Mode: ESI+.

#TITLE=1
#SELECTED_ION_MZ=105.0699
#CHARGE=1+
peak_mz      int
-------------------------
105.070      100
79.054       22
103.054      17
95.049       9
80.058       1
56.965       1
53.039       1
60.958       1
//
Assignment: Ion formula C8H9+; adduct and structure open. Elutes at 70 s.

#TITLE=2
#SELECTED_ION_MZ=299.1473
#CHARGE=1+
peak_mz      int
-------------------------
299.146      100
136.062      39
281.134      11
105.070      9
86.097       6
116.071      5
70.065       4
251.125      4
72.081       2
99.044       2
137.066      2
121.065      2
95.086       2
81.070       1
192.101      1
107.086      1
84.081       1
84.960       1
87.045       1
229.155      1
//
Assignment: Small ions: 136.062 C5H6N5+, 116.071 C5H10NO2+, 105.070 C8H9+, 86.097 C5H12N+, 70.065 C4H8N+. Candidate ion formulas, none certain: C11H19N6O4+ 0.36. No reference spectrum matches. Elutes at 70 s.

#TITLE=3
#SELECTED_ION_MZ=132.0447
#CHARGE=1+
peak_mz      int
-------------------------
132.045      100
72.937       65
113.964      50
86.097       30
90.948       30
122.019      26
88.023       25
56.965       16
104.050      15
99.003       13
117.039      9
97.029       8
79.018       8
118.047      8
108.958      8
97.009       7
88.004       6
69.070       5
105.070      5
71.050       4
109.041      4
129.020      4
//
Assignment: Tentative composition C8H6NO+. This spectrum alone may not be enough to confirm it. Much of the strong signal is not assigned to this ion. Elutes at 70 s.

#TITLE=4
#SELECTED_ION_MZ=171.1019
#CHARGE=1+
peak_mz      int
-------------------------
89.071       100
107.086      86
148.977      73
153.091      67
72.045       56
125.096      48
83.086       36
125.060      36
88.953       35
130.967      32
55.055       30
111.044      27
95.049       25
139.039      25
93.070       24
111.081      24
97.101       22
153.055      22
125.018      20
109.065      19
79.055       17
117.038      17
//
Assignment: Likely formula C9H14O3 ([M+H]+, ion C9H15O3+). Confidence 0.95. Elutes at 71 s.
Annotated peaks: 55.055 C4H7+ | 79.055 C6H7+ | 83.086 C6H11+ | 93.070 C7H9+ | 95.049 C6H7O+ | 97.101 C7H13+ | 107.086 C8H11+ | 109.065 C7H9O+ | 111.044 C6H7O2+ | 111.081 C7H11O+ | 125.060 C7H9O2+ | 153.091 C9H13O2+

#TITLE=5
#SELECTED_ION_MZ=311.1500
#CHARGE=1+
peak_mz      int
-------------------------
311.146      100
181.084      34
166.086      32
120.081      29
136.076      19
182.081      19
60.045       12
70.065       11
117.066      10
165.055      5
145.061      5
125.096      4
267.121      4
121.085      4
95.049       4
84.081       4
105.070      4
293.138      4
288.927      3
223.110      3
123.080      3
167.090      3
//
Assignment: Small ions: 145.061 C5H9N2O3+, 120.081 C8H10N+, 117.066 C4H9N2O2+, 105.070 C8H9+, 95.049 C6H7O+, 84.081 C5H10N+, 70.065 C4H8N+, 60.045 C2H6NO+. No formula scored well. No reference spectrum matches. Elutes at 71 s.

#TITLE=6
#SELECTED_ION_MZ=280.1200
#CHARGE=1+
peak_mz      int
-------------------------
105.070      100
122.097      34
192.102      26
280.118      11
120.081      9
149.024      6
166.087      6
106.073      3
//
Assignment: Likely formula C14H17NO5 ([M+H]+, ion C14H18NO5+). Confidence 0.74. Elutes at 73 s.
Annotated peaks: 105.070 C8H9+ | 120.081 C8H10N+ | 122.097 C8H12N+ | 149.024 C8H5O3+ | 166.087 C9H12NO2+ | 192.102 C11H14NO2+ | 280.118 C14H18NO5+ (precursor)

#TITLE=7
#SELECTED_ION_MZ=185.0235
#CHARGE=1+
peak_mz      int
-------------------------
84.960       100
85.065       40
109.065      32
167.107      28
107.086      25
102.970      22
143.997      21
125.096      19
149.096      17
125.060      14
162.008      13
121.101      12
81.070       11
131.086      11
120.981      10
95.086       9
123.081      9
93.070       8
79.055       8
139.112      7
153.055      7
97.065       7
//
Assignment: Probably not a sample metabolite as such: calcium adduct ion, CaC6H8N3Na+. This scan alone may not settle the call. Confidence 0.72. Elutes at 73 s.

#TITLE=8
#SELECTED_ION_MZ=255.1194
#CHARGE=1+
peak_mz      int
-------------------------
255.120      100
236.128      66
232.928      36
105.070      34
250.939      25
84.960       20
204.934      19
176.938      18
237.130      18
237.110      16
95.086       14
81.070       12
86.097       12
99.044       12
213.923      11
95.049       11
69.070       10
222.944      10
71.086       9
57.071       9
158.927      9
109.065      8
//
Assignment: Losses from the precursor: H2O to 237.110. Small ions: 105.070 C8H9+, 99.044 C5H7O2+, 95.086 C7H11+, 81.070 C6H9+, 71.086 C5H11+, 69.070 C5H9+, 57.071 C4H9+. No formula scored well. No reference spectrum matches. Elutes at 73 s.

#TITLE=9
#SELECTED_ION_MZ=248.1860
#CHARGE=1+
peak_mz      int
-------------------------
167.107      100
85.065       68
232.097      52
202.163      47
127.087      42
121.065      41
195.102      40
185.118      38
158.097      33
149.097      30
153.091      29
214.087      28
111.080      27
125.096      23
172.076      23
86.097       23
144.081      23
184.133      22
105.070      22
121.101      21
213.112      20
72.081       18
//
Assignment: Tentative composition C12H26NO4+. Confidence 0.55. Elutes at 74 s.
Annotated peaks: 85.065 C5H9O+ | 105.070 C8H9+ | 111.080 C7H11O+ | 121.065 C8H9O+ | 149.097 C10H13O+ | 153.091 C9H13O2+ | 167.107 C10H15O2+ | 184.133 C10H18NO2+ | 185.118 C10H17O3+

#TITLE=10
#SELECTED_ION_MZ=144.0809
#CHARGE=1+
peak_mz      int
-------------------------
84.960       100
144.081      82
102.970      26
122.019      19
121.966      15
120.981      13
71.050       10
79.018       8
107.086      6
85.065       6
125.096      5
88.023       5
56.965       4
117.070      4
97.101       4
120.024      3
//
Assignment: Tentative composition C10H10N+. Much of the strong signal is not assigned to this ion. Elutes at 74 s.

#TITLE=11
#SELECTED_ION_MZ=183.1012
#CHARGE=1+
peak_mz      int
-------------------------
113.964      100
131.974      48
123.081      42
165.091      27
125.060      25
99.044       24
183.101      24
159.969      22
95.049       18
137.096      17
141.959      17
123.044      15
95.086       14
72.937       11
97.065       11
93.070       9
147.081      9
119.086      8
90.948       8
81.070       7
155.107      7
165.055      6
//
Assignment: Ion formula C10H15O3+; adduct and structure open. May be an in-source fragment. Elutes at 75 s.

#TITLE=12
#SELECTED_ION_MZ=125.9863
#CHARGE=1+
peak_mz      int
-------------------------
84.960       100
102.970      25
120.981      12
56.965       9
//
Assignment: Probably not a sample metabolite as such: calcium adduct ion, CaC3H4NO2+. Confidence 0.65. Elutes at 76 s.

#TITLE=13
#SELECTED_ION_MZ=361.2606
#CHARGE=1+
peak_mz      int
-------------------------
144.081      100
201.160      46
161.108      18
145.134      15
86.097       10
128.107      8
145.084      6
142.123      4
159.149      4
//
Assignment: Small ions: 161.108 C10H13N2+, 145.134 C7H17N2O+, 144.081 C10H10N+, 128.107 C7H14NO+, 86.097 C5H12N+. Candidate ion formulas, none certain: C20H33N4O2+ 0.31. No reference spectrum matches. Elutes at 77 s.

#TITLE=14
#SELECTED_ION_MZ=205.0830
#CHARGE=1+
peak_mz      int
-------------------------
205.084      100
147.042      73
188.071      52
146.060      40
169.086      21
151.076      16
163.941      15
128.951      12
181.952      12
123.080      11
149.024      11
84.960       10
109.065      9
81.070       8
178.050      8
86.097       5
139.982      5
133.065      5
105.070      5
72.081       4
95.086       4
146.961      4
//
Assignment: Tentative composition C10H14NaO3+. Elutes at 77 s.

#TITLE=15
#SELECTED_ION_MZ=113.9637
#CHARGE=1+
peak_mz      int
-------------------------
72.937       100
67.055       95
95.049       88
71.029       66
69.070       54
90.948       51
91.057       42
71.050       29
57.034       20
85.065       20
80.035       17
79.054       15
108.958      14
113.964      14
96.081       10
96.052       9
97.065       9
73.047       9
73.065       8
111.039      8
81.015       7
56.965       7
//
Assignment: Probably not a sample metabolite as such: iron adduct ion, FeC2H4NO+. Confidence 0.97. Elutes at 77 s.

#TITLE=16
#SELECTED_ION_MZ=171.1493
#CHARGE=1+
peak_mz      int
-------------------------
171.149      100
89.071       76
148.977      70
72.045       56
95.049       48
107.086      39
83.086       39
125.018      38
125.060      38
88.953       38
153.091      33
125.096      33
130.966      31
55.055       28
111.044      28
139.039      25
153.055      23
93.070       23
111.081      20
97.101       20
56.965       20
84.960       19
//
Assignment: Likely formula C9H18N2O ([M+H]+, ion C9H19N2O+). Elutes at 77 s.

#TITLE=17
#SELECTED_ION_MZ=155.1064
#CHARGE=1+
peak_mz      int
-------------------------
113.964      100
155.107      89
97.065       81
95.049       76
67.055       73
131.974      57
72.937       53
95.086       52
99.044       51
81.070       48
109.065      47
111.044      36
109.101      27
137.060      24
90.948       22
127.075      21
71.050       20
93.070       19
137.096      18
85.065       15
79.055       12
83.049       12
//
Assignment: Likely formula C9H14O2 ([M+H]+, ion C9H15O2+). Confidence 0.90. Elutes at 79 s.
Annotated peaks: 67.055 C5H7+ | 71.050 C4H7O+ | 79.055 C6H7+ | 81.070 C6H9+ | 83.049 C5H7O+ | 85.065 C5H9O+ | 93.070 C7H9+ | 95.049 C6H7O+ | 95.086 C7H11+ | 97.065 C6H9O+ | 99.044 C5H7O2+ | 109.065 C7H9O+ | 109.101 C8H13+ | 111.044 C6H7O2+ | 127.075 C7H11O2+ | 137.096 C9H13O+ | 155.107 C9H15O2+ (precursor)

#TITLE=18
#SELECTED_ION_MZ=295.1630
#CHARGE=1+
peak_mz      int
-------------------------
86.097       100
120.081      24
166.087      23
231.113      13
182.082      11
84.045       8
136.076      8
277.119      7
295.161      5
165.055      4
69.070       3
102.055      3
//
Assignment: Small ions: 86.097 C5H12N+, 84.045 C4H6NO+. No formula scored well. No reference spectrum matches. Elutes at 80 s.

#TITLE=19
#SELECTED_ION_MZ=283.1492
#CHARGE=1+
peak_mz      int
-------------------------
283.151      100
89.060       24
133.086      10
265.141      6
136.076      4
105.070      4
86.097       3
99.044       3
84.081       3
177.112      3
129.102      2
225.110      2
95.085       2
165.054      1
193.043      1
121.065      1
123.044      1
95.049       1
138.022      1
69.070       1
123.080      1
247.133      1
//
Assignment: Candidate ion formulas, none certain: C10H23N2O7+ 0.70. If right, neutral C10H22N2O7, [M+H]+. Assuming C10H23N2O7+: peaks explained: 177.112 C8H17O4+, 165.054 C9H9O3+, 136.076 C8H10NO+, 129.102 C6H13N2O+, 123.044 C7H7O2+, 121.065 C8H9O+, 105.070 C8H9+, 99.044 C5H7O2+, 95.085 C7H11+, 95.049 C6H7O+, 89.060 C4H9O2+, 86.097 C5H12N+, 84.081 C5H10N+, 69.070 C5H9+. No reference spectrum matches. Elutes at 80 s.

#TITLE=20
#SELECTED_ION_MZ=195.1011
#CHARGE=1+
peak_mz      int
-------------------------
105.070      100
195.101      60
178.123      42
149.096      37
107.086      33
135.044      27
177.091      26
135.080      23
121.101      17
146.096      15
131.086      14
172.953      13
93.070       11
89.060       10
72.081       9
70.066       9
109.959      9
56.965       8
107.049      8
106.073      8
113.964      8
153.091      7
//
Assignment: Likely formula C11H14O3 ([M+H]+, ion C11H15O3+). Confidence 0.78. Elutes at 83 s.
Annotated peaks: 93.070 C7H9+ | 105.070 C8H9+ | 107.049 C7H7O+ | 107.086 C8H11+ | 131.086 C10H11+ | 135.044 C8H7O2+ | 135.080 C9H11O+ | 149.096 C10H13O+ | 153.091 C9H13O2+ | 177.091 C11H13O2+ | 195.101 C11H15O3+ (precursor)

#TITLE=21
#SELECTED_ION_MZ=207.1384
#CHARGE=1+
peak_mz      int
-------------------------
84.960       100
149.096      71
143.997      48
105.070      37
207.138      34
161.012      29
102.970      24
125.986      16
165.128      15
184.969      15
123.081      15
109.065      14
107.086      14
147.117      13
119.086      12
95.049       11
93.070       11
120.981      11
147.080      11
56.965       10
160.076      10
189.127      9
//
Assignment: Ion formula C13H19O2+; adduct and structure open. Elutes at 84 s.

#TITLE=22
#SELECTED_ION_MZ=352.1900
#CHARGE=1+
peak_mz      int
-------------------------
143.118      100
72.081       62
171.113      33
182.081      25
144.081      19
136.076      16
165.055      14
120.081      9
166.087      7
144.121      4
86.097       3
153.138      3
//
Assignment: Tentative composition C14H30N3O5S+. Another ion of the same compound would help confirm this. Confidence 0.53. Elutes at 85 s.
Annotated peaks: 72.081 C4H10N+ | 120.081 C8H10N+ | 136.076 C8H10NO+ | 143.118 C7H15N2O+ | 144.081 C10H10N+ | 165.055 C9H9O3+ | 166.087 C9H12NO2+ | 171.113 C8H15N2O2+ | 182.081 C9H12NO3+

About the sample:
Sample origin: Homo sapiens
Instrument: Q Exactive
Study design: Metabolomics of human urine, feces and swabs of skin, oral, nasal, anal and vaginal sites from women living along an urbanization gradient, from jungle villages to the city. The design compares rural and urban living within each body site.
Sample: material: vagina; method: C18 positive ESI, Q Exactive; extract: ethanol-water (9:1); clinical group: healthy
Title: Amerindians UrbanizationGradient
Keywords: feces, urine, skin, urban
